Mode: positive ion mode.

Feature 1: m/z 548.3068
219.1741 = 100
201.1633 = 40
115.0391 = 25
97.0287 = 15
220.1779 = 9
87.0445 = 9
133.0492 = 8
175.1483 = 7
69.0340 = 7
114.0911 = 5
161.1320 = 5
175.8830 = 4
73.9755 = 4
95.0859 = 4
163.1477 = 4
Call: Low-mass fragments fit 115.0391 C5H7O3+, 114.0911 C6H12NO+, 97.0287 C5H5O2+, 87.0445 C4H7O2+, 69.0340 C4H5O+. RT = 212 s

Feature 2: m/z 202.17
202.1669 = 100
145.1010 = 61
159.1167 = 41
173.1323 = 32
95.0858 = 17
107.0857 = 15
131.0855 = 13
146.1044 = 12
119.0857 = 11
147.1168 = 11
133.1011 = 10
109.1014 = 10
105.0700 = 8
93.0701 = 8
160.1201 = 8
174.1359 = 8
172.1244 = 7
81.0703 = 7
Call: Low-mass fragments fit 173.1323 C13H17+, 159.1167 C12H15+, 147.1168 C11H15+, 145.1010 C11H13+, 131.0855 C10H11+. RT = 201 s

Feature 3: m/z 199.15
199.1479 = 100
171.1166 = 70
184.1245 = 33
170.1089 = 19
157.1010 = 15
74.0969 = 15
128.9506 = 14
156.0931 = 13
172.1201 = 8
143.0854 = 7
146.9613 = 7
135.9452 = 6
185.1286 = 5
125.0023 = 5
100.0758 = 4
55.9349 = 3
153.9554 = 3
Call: Low-mass fragments fit 143.0854 C11H11+. RT = 203 s

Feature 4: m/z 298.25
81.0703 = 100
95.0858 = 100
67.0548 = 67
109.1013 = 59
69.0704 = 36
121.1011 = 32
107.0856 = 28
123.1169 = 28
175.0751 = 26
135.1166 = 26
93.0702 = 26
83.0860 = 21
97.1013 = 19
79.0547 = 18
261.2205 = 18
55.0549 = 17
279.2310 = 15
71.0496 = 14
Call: Low-mass fragments fit 123.1169 C9H15+, 109.1013 C8H13+, 107.0856 C8H11+, 95.0858 C7H11+, 93.0702 C7H9+, 81.0703 C6H9+, 69.0704 C5H9+, 67.0548 C5H7+. RT = 208 s

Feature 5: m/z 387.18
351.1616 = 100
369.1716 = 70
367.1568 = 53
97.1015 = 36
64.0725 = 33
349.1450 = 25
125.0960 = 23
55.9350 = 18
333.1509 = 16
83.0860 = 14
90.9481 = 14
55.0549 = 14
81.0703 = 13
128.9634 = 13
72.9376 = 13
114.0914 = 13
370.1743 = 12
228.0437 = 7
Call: Low-mass fragments fit 125.0960 C8H13O+, 114.0914 C6H12NO+, 97.1015 C7H13+, 83.0860 C6H11+, 81.0703 C6H9+. RT = 209 s

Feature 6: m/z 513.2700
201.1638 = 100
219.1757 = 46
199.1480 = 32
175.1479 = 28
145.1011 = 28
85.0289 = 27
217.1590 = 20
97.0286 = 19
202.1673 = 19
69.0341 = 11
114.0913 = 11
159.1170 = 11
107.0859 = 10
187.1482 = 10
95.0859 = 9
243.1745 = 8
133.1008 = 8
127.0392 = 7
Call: Low-mass fragments fit 159.1170 C12H15+, 145.1011 C11H13+, 114.0913 C6H12NO+, 107.0859 C8H11+, 97.0286 C5H5O2+, 95.0859 C7H11+, 85.0289 C4H5O2+, 69.0341 C4H5O+. RT = 205 s

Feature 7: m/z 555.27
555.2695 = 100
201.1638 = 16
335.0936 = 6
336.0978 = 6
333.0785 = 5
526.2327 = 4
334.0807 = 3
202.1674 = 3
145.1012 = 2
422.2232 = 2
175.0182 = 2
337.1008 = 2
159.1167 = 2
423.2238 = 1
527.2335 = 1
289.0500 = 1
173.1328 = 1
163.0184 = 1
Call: Low-mass fragments fit 173.1328 C13H17+, 159.1167 C12H15+, 145.1012 C11H13+. RT = 205 s

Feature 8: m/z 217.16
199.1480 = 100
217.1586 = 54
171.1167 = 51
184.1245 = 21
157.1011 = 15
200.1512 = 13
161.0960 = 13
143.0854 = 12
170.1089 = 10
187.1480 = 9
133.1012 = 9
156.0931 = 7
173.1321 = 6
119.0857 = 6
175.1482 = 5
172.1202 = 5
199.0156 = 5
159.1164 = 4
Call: Low-mass fragments fit 173.1321 C13H17+, 171.1167 C13H15+, 157.1011 C12H13+, 143.0854 C11H11+, 119.0857 C9H11+. RT = 205 s

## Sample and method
Organism: Euphorbiaceae
MS platform: Q-Exactive Plus
Preparation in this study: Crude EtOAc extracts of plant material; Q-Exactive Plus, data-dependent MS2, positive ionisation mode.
Extract: ethyl acetate
Method: Q-Exactive Plus, ddMS2, positive mode
Material: plant crude extract
Setting: New Caledonia
Study: New Caledonian Euphorbiaceae part1
